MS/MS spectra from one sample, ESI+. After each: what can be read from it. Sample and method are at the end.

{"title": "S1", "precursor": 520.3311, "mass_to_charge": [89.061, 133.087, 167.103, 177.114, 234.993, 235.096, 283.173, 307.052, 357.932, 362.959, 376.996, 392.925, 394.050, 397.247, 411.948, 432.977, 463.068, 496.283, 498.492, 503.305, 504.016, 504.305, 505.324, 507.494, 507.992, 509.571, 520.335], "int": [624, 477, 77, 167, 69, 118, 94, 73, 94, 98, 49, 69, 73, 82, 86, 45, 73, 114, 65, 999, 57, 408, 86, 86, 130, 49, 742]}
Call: Tentative composition C22H50NO12+. Class: Organooxygen compounds. Confidence 0.77. Eluted at 2.3 min.
Peak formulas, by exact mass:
234.993 C3H7O12+
235.096 C13H15O4+
283.173 C12H27O7+
503.305 C22H47O12+
520.335 C22H50NO12+ precursor

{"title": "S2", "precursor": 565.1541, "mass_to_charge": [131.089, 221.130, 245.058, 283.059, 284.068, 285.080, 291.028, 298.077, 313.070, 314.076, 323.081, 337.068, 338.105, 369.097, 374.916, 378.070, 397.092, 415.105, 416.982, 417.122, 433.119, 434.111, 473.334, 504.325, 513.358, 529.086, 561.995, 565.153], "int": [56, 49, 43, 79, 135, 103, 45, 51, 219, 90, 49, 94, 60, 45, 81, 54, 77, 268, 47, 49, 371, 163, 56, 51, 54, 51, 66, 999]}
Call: The ion is C26H29O14+. Eluted at 2.3 min.

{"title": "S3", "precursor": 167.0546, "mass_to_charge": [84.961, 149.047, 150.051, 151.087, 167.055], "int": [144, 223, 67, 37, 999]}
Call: Reads as siloxane background ion. Confidence 0.95. Eluted at 2.4 min.

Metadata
Source: Citrus sinensis
Instrument: maXis 4G
Extract: ethanol (100%)
Material: leaf
Title: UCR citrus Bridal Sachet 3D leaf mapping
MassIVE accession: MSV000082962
